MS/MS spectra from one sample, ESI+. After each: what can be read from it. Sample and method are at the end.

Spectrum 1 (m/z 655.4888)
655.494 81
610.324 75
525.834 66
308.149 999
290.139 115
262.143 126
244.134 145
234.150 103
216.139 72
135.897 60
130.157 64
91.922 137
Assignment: Ranked ion formulas (unconfirmed): C36H67N2O8+ 0.14. Observed at 7.2 min.

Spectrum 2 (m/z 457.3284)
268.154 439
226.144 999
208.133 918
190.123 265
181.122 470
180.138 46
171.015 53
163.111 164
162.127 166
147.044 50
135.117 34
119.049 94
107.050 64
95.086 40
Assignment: Ion formula probably C24H45N2O6+. Estimated probability 0.62. Observed at 6.9 min.
Fragment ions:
95.086 = C7H11+
107.050 = C7H7O+
119.049 = C8H7O+
147.044 = C9H7O2+
162.127 = C11H16N+
163.111 = C11H15O+
180.138 = C11H18NO+
181.122 = C11H17O2+
190.123 = C12H16NO+
208.133 = C12H18NO2+
226.144 = C12H20NO3+
268.154 = C14H22NO4+

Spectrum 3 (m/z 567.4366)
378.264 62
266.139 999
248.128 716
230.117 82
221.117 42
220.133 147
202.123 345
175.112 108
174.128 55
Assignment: Ion formula probably C32H59N2O6+. Estimated probability 0.66. Observed at 7.8 min.
Fragment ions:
174.128 = C12H16N+
175.112 = C12H15O+
202.123 = C13H16NO+
220.133 = C13H18NO2+
221.117 = C13H17O3+
230.117 = C14H16NO2+
248.128 = C14H18NO3+
266.139 = C14H20NO4+
378.264 = C22H36NO4+

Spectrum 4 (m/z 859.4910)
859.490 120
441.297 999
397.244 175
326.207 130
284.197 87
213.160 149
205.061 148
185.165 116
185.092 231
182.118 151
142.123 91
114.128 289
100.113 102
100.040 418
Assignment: Ion formula probably C42H67N8O11+. Estimated probability 0.58. Observed at 6.7 min.
Fragment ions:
100.040 = C4H6NO2+
100.113 = C6H14N+
114.128 = C7H16N+
142.123 = C8H16NO+
182.118 = C10H16NO2+
185.092 = C8H13N2O3+
185.165 = C10H21N2O+
205.061 = C10H9N2O3+
213.160 = C11H21N2O2+
284.197 = C14H26N3O3+
326.207 = C16H28N3O4+
859.490 = C42H67N8O11+ precursor
Candidates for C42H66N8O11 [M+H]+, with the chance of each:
Fijimycin B, CC(C)CC1NC(=O)C(NC(=O)c2ncccc2O)C(C)OC(=O)C(CC(C)C)N(C)C(=O)C(C)NC(=O)C(C(C)C(C)C)N(C)C(=O)CN(C)C(=O)C2CC(O)CN2C1=O: 0.39
none of these: 0.61

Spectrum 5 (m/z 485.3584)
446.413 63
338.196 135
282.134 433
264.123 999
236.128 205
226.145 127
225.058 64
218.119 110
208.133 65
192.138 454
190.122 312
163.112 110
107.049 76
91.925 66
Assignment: Ranked ion formulas (unconfirmed): C26H49N2O6+ 0.70. If C26H49N2O6+: peaks explained: 264.123 C14H18NO4+, 236.128 C13H18NO3+, 226.145 C12H20NO3+, 208.133 C12H18NO2+, 192.138 C12H18NO+, 190.122 C12H16NO+, 163.112 C11H15O+, 107.049 C7H7O+. Observed at 6.9 min.

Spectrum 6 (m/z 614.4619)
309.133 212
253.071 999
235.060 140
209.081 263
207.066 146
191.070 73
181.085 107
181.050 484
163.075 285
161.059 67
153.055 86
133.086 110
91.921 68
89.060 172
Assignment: Ion formula probably C34H64NO8+. Estimated probability 0.53. Observed at 7.6 min.
Fragment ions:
153.055 = C8H9O3+
161.059 = C10H9O2+
163.075 = C10H11O2+
181.050 = C9H9O4+
181.085 = C10H13O3+
191.070 = C11H11O3+
207.066 = C11H11O4+
209.081 = C11H13O4+
235.060 = C12H11O5+
253.071 = C12H13O6+
309.133 = C16H21O6+
Candidates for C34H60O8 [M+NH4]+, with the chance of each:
CCCCC(CC)COC(=O)C1CC(C(=O)OCC(CC)CCCC)C(C(=O)OCC(CC)CCCC)CC1C(=O)O: 0.07
4,5-bis(dodecoxycarbonyl)cyclohexane-1,2-dicarboxylic acid, CCCCCCCCCCCCOC(=O)C1CC(C(=O)O)C(C(=O)O)CC1C(=O)OCCCCCCCCCCCC: 0.04
CC(C)CCCOC(=O)C1CC(C(=O)OCCCC(C)C)C(C(=O)OCCCC(C)C)CC1C(=O)OCCCC(C)C: 0.03
CC(C)CCCCCCCCCOC(=O)C1CC(C(=O)O)C(C(=O)O)CC1C(=O)OCCCCCCCCCC(C)C: 0.03
none of these: 0.83

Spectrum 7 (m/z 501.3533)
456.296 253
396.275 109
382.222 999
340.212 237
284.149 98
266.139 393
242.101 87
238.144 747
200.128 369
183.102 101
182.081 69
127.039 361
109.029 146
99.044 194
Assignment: Neutral losses: C2H7N to 456.296. By mass alone: 127.039 C6H7O3+, 109.029 C6H5O2+, 99.044 C5H7O2+. Ranked ion formulas (unconfirmed): C26H49N2O7+ 0.29. Observed at 6.8 min.

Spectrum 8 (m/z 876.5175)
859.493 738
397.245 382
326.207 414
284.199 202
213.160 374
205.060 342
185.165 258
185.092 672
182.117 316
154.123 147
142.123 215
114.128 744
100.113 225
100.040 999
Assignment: Ion formula probably C42H70N9O11+. Estimated probability 0.58. Observed at 6.7 min.
Fragment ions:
100.040 = C4H6NO2+
100.113 = C6H14N+
114.128 = C7H16N+
142.123 = C8H16NO+
154.123 = C9H16NO+
182.117 = C10H16NO2+
185.092 = C8H13N2O3+
185.165 = C10H21N2O+
205.060 = C10H9N2O3+
213.160 = C11H21N2O2+
326.207 = C16H28N3O4+
859.493 = C42H67N8O11+
Candidates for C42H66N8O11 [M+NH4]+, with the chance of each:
Fijimycin B, CC(C)CC1NC(=O)C(NC(=O)c2ncccc2O)C(C)OC(=O)C(CC(C)C)N(C)C(=O)C(C)NC(=O)C(C(C)C(C)C)N(C)C(=O)CN(C)C(=O)C2CC(O)CN2C1=O: 0.39
none of these: 0.61

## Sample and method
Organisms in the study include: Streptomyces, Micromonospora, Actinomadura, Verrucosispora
Mass spectrometer: Q Exactive
Preparation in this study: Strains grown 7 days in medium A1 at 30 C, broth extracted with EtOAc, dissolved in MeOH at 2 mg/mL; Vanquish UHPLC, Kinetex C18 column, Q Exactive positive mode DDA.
Sample: extract: ethyl acetate; strain: PTE-054; medium: medium A1; method: Q Exactive, C18, positive mode; time: 7 days; material: bacterial culture crude extract
Title: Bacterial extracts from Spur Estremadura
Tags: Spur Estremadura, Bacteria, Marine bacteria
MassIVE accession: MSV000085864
